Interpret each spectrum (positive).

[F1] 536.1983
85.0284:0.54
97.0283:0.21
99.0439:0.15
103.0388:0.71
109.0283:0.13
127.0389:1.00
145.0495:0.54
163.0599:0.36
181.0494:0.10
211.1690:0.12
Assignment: Tentatively COC(=O)c1cc(OC)c(OC2OC(COC(=O)CC(C)(O)CC(=O)O)C(O)C(O)C2O)c(OC)c1 or a related isomer (C22H30O14, [M+NH4]+). Eluted at 147 s.
Annotated peaks: 85.0284 = C4H5O2+; 97.0283 = C5H5O2+; 99.0439 = C5H7O2+; 103.0388 = C4H7O3+; 109.0283 = C6H5O2+; 127.0389 = C6H7O3+; 145.0495 = C6H9O4+; 163.0599 = C6H11O5+; 181.0494 = C9H9O4+; 211.1690 = C13H23O2+
Possible structures for C22H30O14 [M+NH4]+ (probability): COC(=O)c1cc(OC)c(OC2OC(COC(=O)CC(C)(O)CC(=O)O)C(O)C(O)C2O)c(OC)c1 (0.39); something else (0.61)

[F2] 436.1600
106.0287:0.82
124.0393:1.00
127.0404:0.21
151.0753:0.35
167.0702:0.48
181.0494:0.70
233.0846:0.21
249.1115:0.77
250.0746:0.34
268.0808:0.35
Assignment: Likely formula C21H25NO9 ([M+H]+, ion C21H26NO9+). Class: Organooxygen compounds. Eluted at 133 s.
Annotated peaks: 106.0287 = C6H4NO+; 124.0393 = C6H6NO2+; 151.0753 = C9H11O2+; 167.0702 = C9H11O3+; 181.0494 = C9H9O4+; 249.1115 = C14H17O4+; 268.0808 = C12H14NO6+

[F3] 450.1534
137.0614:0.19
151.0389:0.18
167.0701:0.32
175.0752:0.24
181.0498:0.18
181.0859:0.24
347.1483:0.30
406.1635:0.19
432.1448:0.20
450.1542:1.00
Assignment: Ion formula probably C25H24NO7+. Eluted at 143 s.
Annotated peaks: 151.0389 = C8H7O3+; 167.0701 = C9H11O3+; 175.0752 = C11H11O2+; 181.0498 = C9H9O4+; 181.0859 = C10H13O3+; 406.1635 = C24H24NO5+ (CO2 lost); 432.1448 = C25H22NO6+ (H2O lost); 450.1542 = C25H24NO7+ (precursor)

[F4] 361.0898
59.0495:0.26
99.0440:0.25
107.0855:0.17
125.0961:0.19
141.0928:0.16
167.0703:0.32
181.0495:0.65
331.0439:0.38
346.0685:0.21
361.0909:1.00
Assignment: The ion at 181.0495 would be the monomer if this is a proton-bound dimer. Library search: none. Tentative formulas, best first: C12H18N4O7P+, score 0.12. Fragments with one fitting formula: 107.0855 C8H11+, 59.0495 C3H7O+. Eluted at 169 s.

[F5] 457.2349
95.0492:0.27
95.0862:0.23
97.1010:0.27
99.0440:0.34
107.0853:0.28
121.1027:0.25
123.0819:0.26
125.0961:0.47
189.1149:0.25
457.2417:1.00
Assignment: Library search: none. Formula: undetermined. Fragments with one fitting formula: 107.0853 C8H11+, 97.1010 C7H13+, 95.0862 C7H11+. Eluted at 210 s.

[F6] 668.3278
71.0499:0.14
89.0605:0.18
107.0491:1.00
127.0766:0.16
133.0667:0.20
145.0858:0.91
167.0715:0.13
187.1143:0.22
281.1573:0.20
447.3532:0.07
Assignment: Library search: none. Formula: undetermined. Fragments with one fitting formula: 127.0766 C7H11O2+, 89.0605 C4H9O2+. Eluted at 217 s.

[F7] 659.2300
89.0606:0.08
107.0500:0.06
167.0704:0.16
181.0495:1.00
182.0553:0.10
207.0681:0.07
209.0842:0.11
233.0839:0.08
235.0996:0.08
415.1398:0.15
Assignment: Likely formula C33H38O14 ([M+H]+, ion C33H39O14+). This scan alone may not settle the call. Eluted at 199 s.
Annotated peaks: 89.0606 = C4H9O2+; 107.0500 = C7H7O+; 167.0704 = C9H11O3+; 181.0495 = C9H9O4+; 415.1398 = C22H23O8+

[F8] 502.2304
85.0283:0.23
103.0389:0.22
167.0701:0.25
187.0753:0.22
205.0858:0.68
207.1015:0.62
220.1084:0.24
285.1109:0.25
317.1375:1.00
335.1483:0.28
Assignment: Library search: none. Formula: undetermined. Fragments with one fitting formula: 103.0389 C4H7O3+, 85.0283 C4H5O2+. Eluted at 134 s.

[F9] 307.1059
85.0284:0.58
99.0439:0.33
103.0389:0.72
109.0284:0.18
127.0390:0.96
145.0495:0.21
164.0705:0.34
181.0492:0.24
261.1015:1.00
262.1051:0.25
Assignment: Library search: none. Formula: undetermined. Losses from the precursor: CH2O2 to 261.1015. Fragments with one fitting formula: 103.0389 C4H7O3+, 85.0284 C4H5O2+. Eluted at 146 s.

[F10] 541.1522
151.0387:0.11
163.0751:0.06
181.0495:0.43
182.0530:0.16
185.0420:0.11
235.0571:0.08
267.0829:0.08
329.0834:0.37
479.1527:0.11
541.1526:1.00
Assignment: Ion formula probably C22H30NaO14+. Eluted at 146 s.
Annotated peaks: 151.0387 = C8H7O3+; 163.0751 = C10H11O2+; 181.0495 = C9H9O4+; 185.0420 = C6H10NaO5+; 235.0571 = C10H12NaO5+; 267.0829 = C11H16NaO6+; 329.0834 = C12H18NaO9+; 479.1527 = C21H28NaO11+ (CH2O3 lost); 541.1526 = C22H30NaO14+ (precursor)

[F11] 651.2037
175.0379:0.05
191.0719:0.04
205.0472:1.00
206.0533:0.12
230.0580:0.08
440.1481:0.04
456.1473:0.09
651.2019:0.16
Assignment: Likely formula C32H36O13 ([M+Na]+, ion C32H36NaO13+). Another ion of the same compound would help confirm this. Eluted at 201 s.
Annotated peaks: 205.0472 = C9H10NaO4+; 651.2019 = C32H36NaO13+ (precursor)

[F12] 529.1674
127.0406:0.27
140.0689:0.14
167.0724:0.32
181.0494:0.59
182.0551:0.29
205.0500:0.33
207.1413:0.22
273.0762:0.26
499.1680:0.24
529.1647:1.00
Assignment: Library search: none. Formula: undetermined. Eluted at 176 s.

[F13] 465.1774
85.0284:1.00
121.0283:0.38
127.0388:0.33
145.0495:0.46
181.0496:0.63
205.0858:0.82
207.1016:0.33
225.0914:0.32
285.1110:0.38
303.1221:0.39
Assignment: Ion formula probably C23H29O10+. Eluted at 136 s.
Annotated peaks: 85.0284 = C4H5O2+; 121.0283 = C7H5O2+; 127.0388 = C6H7O3+; 145.0495 = C6H9O4+; 181.0496 = C9H9O4+; 205.0858 = C12H13O3+; 207.1016 = C12H15O3+; 225.0914 = C15H13O2+; 285.1110 = C17H17O4+; 303.1221 = C17H19O5+

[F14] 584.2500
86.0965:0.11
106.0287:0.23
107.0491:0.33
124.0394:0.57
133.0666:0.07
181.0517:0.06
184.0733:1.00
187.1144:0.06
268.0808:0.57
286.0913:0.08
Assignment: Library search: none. Tentative formulas, best first: C31H38NO10+, score 0.30. Fragments with one fitting formula: 86.0965 C5H12N+. Eluted at 181 s.

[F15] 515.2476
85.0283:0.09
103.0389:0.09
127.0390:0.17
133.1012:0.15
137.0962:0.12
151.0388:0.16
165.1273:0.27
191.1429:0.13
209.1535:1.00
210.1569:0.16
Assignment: Likely formula C25H38O11 ([M+H]+, ion C25H39O11+). Class: Saccharolipids. Eluted at 170 s.
Annotated peaks: 85.0283 = C4H5O2+; 103.0389 = C4H7O3+; 127.0390 = C6H7O3+; 133.1012 = C10H13+; 137.0962 = C9H13O+; 151.0388 = C8H7O3+; 165.1273 = C11H17O+; 191.1429 = C13H19O+; 209.1535 = C13H21O2+
Possible structures for C25H38O11 [M+H]+ (probability): CC1=CC(=O)CC(C)(C)C1C=CC(C)OC1OC(CO)C(O)C(OC(=O)CC(C)(O)CC(=O)O)C1O (in silico) (0.06); CC1=CC(=O)CC(C)(C)C1C=CC(C)OC1OC(COC(=O)CC(C)(O)CC(=O)O)C(O)C(O)C1O (in silico) (0.05); something else (0.89)

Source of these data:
Source: Homo sapiens
Mass spectrometer: Q Exactive
Preparation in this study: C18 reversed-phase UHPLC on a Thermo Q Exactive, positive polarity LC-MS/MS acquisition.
Method: C18 RP-UHPLC, positive mode, Q Exactive
Material: feces
Project: ONR HumanStudy
Tags: Sleep
